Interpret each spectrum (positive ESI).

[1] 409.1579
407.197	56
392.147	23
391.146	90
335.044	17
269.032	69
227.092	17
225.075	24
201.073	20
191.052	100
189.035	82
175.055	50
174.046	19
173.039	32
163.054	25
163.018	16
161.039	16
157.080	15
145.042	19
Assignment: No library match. Tentative formulas, best first: C15H29N4O5S2+ (score 0.12, explains 85%). Mass differences fit H2O to 391.146. It comes off at 211 s.

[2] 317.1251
317.126	18	C15H17N4O4+ (precursor)
286.100	11
285.097	100	C14H13N4O3+
163.090	6
157.081	3
145.078	6
131.062	6
119.059	3
Assignment: Ion formula probably C15H17N4O4+. It comes off at 201 s.
Possible structures for C15H18N4O5 [M+H-H2O]+ (probability): Mitomycin c, COC12C(COC(N)=O)C3=C(C(=O)C(C)=C(N)C3=O)N1CC1NC12 (0.25); none of these (0.75)

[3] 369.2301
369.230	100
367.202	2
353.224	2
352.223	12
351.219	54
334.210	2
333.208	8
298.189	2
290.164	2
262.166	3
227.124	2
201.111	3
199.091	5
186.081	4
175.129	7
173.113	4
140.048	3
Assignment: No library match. Tentative formulas, best first: C21H29N4O2+ (score 0.25, explains 42%). Mass differences fit H2O to 351.219, 2 H2O to 333.208. It comes off at 192 s.

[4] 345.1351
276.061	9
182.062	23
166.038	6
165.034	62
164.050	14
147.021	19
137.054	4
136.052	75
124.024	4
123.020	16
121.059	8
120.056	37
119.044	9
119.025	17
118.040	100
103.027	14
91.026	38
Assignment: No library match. No formula scored well. It comes off at 40 s.

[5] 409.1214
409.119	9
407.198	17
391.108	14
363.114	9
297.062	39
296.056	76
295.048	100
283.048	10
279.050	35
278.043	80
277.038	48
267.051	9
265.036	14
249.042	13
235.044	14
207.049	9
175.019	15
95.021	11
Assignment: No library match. Tentative formulas, best first: C20H20F3N2O2S+ (score 0.39, explains 92%). It comes off at 203 s.

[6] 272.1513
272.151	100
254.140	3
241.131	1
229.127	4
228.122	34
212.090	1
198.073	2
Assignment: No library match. Tentative formulas, best first: C13H22NO5+ (score 0.72, explains 63%). If right, neutral C13H21NO5, [M+H]+. Assuming C13H22NO5+: assigned ions: 254.140 C13H20NO4+, 228.122 C11H18NO4+. It comes off at 196 s.

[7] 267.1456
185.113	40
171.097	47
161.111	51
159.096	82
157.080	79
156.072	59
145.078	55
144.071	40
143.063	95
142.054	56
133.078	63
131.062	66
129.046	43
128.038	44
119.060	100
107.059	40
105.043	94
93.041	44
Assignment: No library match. No formula scored well. Small ions: 119.060 C7H7N2+. It comes off at 142 s.

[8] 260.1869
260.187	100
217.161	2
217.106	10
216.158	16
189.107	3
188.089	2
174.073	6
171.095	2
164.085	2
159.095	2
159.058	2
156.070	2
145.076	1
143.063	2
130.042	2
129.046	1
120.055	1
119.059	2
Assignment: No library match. No formula scored well. Small ions: 120.055 C6H6N3+. It comes off at 213 s.

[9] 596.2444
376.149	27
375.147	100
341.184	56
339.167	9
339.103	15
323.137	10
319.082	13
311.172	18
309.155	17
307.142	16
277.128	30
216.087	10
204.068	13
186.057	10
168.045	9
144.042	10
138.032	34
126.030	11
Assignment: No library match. Tentative formulas, best first: C31H38N3O7S+ (score 0.18, explains 100%). It comes off at 172 s.

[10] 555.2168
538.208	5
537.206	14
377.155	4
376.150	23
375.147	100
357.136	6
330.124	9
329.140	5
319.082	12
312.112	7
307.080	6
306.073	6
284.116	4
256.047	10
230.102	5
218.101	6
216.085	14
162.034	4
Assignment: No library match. Tentative formulas, best first: C29H35N2O7S+ (score 0.46, explains 96%). Mass differences fit H2O to 537.206. It comes off at 168 s.

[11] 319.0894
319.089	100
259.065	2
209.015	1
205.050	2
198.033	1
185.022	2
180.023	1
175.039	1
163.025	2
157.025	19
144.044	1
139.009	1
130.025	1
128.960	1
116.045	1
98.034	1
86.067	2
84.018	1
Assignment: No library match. Tentative formulas, best first: C10H15N4O8+ (score 0.17, explains 58%). It comes off at 26 s.

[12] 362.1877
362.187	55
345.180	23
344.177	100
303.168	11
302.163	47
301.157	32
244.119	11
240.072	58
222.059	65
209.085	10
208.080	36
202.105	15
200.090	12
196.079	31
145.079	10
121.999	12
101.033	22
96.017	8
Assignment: Ion formula probably C22H24N3O2+. Some main peaks are unassigned, so the spectrum may be mixed. It comes off at 207 s.

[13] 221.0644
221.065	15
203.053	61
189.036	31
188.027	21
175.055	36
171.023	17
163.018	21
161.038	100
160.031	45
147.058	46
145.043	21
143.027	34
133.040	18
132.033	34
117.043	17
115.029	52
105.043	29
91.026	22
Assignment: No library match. No formula scored well. Mass differences fit H2O to 203.053. It comes off at 206 s.

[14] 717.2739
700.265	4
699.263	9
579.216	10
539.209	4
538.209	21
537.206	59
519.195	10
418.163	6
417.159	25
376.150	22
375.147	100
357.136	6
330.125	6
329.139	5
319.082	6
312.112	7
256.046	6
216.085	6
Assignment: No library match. No formula scored well. It comes off at 171 s.

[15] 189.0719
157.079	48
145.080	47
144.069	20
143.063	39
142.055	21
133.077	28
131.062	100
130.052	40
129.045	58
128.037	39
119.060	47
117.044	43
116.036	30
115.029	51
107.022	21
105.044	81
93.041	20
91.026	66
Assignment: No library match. No formula scored well. It comes off at 191 s.

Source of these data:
Species: Heterobasidion occidentale
Mass spectrometer: impact HD
Study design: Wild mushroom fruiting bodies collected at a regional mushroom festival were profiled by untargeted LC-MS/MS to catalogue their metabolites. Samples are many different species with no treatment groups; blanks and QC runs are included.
Extract: methanol
Material: mushroom fruiting body tissue
Setting: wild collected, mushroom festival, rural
Data set: Mount Pisgah Mushrooms 2019 Samples
Repository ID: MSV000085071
